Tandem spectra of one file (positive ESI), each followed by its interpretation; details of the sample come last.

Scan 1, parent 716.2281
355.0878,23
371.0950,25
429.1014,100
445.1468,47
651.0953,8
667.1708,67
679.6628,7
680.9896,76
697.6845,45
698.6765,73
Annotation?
Likely siloxane background ion. This scan alone may not settle the call. Eluted at 15.5 min.

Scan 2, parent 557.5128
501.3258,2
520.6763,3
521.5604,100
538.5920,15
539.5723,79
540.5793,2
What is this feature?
Best ion formula, uncertain: C34H69O5+. This scan alone may not settle the call. Some main peaks are unassigned, so the spectrum may be mixed. Eluted at 15.3 min.

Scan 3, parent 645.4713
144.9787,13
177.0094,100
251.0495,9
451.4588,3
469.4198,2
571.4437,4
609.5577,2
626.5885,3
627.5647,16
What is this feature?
Best ion formula, uncertain: C39H65O7+. This scan alone may not settle the call. Some main peaks are unassigned, so the spectrum may be mixed. Eluted at 14.9 min.

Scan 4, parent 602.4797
109.1009,2
124.0060,12 "C2H6NO3S+"
334.2407,92 "C17H36NO3S+"
352.2510,100 "C17H38NO4S+"
584.4701,29 "C34H66NO4S+ (H2O lost)"
602.4802,22 "precursor"
What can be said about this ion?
Best ion formula, uncertain: C34H68NO5S+. This scan alone may not settle the call. Eluted at 14.8 min.
Structure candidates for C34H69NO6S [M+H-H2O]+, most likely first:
  Sulfobacin A, CC(C)CCCCCCCCCCCC(O)CC(=O)NC(CS(=O)(=O)O)C(O)CCCCCCCCCCCC(C)C (0.12)
  none of these (0.88)

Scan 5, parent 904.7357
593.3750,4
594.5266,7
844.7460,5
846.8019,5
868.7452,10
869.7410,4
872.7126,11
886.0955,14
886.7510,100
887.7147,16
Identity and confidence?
Best ion formula, uncertain: C58H98NO6+. Eluted at 15.1 min.

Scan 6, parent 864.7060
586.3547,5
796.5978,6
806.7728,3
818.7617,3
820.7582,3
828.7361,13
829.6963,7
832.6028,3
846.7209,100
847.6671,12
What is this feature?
Best ion formula, uncertain: C55H94NO6+. Some main peaks are unassigned, so the spectrum may be mixed. Eluted at 14.9 min.

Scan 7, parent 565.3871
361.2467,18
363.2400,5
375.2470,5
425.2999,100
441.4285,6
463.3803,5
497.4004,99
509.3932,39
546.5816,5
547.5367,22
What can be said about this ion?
Best ion formula, uncertain: C36H53O5+. This scan alone may not settle the call. Some main peaks are unassigned, so the spectrum may be mixed. Eluted at 15.0 min.

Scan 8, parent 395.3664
95.0850,7 "C7H11+"
109.1008,8 "C8H13+"
121.0644,7
145.1009,10 "C11H13+"
147.1165,13 "C11H15+"
159.1164,13 "C12H15+"
161.1321,8 "C12H17+"
173.1320,7 "C13H17+"
297.2569,8 "C22H33+ (C7H14 lost)"
395.3646,100 "precursor"
Which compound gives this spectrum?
Best ion formula, uncertain: C29H47+. Eluted at 15.1 min.
Structure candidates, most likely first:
  Ikshusterol, CCC(CCC(C)C1CCC2C3C(O)C=C4CC(O)CCC4(C)C3CCC12C)C(C)C as [M+H-2H2O]+ (0.19)
  Stigmast-4-ene-3,6-diol, CCC(CCC(C)C1CCC2C3CC(O)C4=CC(O)CCC4(C)C3CCC12C)C(C)C as [M+H-2H2O]+ (0.04)
  CCC(CCC(C)C1CCC2C3C=CC4=CC=CCC4(C)C3CCC12C)C(C)C as [M+H]+ (0.04)
  none of these (0.73)

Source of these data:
Source given for the study: soil microbial community
MS platform: LTQ Orbitrap Velos Pro
Time: 20 min after wet-up
Material: arid grassland soil
Method: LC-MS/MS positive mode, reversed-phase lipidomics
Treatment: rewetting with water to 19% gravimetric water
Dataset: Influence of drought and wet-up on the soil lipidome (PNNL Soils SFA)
Tags: soil lipidomics, drought, wet-up
